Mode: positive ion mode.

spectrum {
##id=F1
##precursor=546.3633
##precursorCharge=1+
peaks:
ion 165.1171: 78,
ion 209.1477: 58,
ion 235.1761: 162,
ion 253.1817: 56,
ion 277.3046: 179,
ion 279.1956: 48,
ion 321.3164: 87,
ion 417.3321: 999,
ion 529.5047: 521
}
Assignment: Ion formula C28H52NO9+; adduct and structure open. This scan alone may not settle the call. Retention 16.8 min.

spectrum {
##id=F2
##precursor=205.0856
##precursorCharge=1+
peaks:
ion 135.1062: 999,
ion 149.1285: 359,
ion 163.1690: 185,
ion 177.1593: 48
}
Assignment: Tentative composition C12H13O3+. This scan alone may not settle the call. Some main peaks are unassigned, so the spectrum may be mixed. Retention 16.8 min.

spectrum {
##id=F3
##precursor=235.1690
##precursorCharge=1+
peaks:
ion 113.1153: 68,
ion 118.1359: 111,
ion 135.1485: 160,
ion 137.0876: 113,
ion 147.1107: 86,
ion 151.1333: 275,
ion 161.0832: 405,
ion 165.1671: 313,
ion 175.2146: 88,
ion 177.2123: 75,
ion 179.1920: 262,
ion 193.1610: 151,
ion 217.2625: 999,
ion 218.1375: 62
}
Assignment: Ion formula C15H23O2+; adduct and structure open. This scan alone may not settle the call. Some main peaks are unassigned, so the spectrum may be mixed. Retention 16.8 min.

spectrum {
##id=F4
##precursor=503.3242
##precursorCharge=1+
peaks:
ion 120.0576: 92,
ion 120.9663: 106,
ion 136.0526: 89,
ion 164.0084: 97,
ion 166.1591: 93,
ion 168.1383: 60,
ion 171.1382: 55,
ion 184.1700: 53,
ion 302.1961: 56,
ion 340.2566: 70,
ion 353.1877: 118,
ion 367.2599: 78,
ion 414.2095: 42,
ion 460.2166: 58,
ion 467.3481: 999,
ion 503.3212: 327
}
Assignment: Mass differences fit HCl to 467.3481. Small ions: 166.1591 C11H20N+. Retention 16.8 min.

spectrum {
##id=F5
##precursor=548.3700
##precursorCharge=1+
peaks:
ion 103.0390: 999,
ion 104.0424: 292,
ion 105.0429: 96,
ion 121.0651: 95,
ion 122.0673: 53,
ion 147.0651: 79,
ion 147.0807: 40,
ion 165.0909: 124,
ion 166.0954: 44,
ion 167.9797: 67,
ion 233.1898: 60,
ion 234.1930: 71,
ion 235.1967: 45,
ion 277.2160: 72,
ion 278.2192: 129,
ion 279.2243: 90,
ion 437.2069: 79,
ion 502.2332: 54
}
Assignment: Tentative composition C28H55NO7P+. This scan alone may not settle the call. Confidence 0.68. Retention 16.8 min.

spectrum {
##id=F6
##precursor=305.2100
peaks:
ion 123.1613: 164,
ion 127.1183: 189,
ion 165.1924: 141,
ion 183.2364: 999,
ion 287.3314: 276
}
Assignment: Ion formula C19H29O3+; adduct and structure open. This scan alone may not settle the call. Some main peaks are unassigned, so the spectrum may be mixed. Retention 16.9 min.

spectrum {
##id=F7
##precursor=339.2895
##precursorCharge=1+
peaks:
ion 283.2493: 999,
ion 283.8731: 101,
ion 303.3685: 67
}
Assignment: Tentative composition C21H39O3+. This scan alone may not settle the call. Some main peaks are unassigned, so the spectrum may be mixed. Retention 17.0 min.

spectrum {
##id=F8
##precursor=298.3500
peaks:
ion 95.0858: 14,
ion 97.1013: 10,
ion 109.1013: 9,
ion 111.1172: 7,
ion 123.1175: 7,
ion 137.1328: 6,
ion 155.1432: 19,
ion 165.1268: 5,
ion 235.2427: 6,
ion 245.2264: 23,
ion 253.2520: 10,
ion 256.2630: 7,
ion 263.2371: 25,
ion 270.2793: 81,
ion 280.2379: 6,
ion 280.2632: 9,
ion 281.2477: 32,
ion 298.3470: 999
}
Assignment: Small ions: 97.1013 C7H13+, 95.0858 C7H11+. Retention 17.0 min.

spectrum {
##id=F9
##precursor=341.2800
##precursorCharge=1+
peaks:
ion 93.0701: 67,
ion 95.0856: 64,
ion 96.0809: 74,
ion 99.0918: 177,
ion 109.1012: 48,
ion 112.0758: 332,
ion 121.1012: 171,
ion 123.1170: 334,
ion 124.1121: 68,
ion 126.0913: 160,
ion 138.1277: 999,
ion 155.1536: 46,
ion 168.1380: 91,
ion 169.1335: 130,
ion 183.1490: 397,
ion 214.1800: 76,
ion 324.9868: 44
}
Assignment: Fragment formulas: 183.1490 C10H19N2O+, 138.1277 C9H16N+, 123.1170 C9H15+, 121.1012 C9H13+, 112.0758 C6H10NO+, 99.0918 C5H11N2+. Tentative composition C19H37N2O3+. Confidence 0.63. Retention 17.0 min.

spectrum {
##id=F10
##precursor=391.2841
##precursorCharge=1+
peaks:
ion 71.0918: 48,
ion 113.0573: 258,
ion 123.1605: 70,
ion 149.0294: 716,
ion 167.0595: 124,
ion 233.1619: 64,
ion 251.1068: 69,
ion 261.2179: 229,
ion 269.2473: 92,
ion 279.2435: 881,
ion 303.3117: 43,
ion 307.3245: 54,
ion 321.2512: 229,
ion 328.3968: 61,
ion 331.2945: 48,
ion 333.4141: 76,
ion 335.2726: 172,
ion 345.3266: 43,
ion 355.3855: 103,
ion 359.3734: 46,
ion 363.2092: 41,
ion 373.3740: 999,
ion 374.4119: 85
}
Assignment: Tentative composition C24H39O4+. Some main peaks are unassigned, so the spectrum may be mixed. Retention 17.1 min.

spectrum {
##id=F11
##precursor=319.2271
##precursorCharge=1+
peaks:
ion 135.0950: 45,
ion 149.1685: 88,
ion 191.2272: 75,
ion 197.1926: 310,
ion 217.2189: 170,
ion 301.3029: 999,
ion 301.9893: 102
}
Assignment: Tentative composition C20H31O3+. This scan alone may not settle the call. Some main peaks are unassigned, so the spectrum may be mixed. Retention 17.2 min.

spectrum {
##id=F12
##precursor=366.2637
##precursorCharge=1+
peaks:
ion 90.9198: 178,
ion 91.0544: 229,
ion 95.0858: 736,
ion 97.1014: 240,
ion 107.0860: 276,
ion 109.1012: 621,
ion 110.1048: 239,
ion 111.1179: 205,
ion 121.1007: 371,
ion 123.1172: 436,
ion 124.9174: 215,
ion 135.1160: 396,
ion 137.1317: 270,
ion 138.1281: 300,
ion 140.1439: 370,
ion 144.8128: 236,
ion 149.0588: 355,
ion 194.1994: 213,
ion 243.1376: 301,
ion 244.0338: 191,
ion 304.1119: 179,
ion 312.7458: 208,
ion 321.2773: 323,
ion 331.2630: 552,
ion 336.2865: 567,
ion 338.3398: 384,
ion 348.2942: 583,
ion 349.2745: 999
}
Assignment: Fragment formulas: 109.1012 C8H13+, 95.0858 C7H11+. Tentative composition C21H36NO4+. Retention 17.2 min.

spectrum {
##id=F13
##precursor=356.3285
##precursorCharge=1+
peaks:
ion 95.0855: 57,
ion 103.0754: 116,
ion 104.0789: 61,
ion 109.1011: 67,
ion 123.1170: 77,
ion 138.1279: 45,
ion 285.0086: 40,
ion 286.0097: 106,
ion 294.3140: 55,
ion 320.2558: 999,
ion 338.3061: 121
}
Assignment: Small ions: 123.1170 C9H15+, 109.1011 C8H13+, 95.0855 C7H11+. Retention 17.2 min.

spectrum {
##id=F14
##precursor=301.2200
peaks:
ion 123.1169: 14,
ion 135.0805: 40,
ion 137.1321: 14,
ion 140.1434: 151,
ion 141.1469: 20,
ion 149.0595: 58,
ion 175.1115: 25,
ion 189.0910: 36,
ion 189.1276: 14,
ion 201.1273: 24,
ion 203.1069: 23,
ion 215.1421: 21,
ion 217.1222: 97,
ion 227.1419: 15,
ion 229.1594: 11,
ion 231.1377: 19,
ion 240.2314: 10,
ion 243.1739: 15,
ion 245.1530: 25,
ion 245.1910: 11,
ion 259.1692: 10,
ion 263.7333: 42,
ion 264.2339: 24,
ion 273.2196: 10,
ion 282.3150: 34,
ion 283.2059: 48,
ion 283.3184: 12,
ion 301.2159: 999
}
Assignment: Small ions: 137.1321 C10H17+, 123.1169 C9H15+. Retention 17.3 min.

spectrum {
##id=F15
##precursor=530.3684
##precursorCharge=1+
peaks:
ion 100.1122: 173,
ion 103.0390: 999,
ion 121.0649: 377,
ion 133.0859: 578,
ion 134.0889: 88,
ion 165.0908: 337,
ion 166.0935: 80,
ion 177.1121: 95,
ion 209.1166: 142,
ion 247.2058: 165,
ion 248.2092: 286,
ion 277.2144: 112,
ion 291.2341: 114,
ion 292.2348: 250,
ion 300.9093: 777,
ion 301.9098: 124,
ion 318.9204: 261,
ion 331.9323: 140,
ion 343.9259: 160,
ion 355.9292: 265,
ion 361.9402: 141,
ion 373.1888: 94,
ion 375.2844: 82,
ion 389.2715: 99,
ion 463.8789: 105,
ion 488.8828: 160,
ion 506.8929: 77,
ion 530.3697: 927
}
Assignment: Main product ions: 247.2058 C17H27O+, 165.0908 C10H13O2+, 121.0649 C8H9O+, 103.0390 C4H7O3+. Tentative composition C28H52NO8+. Confidence 0.59. Retention 17.3 min.

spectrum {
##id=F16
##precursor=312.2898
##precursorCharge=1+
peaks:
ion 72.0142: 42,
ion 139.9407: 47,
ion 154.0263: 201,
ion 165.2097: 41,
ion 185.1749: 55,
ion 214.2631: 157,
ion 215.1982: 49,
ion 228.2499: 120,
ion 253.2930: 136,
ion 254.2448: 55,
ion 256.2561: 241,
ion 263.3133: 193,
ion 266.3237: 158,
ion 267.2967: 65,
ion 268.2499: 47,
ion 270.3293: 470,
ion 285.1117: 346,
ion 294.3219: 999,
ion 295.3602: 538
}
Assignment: Tentative composition C19H38NO2+. Some main peaks are unassigned, so the spectrum may be mixed. Retention 17.4 min.

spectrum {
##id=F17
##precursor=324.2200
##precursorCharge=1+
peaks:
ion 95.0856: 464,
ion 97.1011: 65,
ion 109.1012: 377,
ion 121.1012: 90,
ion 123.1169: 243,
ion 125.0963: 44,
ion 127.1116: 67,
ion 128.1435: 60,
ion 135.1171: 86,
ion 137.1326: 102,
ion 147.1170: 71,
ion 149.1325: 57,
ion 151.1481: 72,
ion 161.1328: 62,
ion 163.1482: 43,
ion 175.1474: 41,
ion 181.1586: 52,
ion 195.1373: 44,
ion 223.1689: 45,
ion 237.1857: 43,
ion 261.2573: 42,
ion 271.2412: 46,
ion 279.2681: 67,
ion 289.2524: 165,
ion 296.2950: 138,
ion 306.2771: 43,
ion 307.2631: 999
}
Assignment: Small ions: 151.1481 C11H19+, 147.1170 C11H15+, 137.1326 C10H17+, 135.1171 C10H15+, 123.1169 C9H15+, 121.1012 C9H13+, 109.1012 C8H13+, 95.0856 C7H11+. Retention 17.5 min.

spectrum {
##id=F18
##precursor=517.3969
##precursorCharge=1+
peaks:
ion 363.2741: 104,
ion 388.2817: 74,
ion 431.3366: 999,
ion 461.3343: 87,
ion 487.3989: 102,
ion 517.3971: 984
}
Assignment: Tentative formulas, best first: C26H53N4O6+ (score 0.15, explains 90%). Retention 17.7 min.

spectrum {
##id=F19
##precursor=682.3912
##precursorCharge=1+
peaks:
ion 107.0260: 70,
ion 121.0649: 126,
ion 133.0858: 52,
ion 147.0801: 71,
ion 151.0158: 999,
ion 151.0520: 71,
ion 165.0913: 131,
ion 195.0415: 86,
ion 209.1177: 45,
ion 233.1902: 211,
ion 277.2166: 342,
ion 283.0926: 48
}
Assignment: Tentative formulas, best first: C32H61NO12P+ (score 0.10, explains 89%). Retention 17.8 min.

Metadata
Organism: Homo sapiens
MS platform: LTQ Orbitrap Velos
Method: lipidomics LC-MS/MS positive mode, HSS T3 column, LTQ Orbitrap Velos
Treatment: icMERS-CoV infection
Material: primary human airway epithelial cells
Time: 36 h
Study: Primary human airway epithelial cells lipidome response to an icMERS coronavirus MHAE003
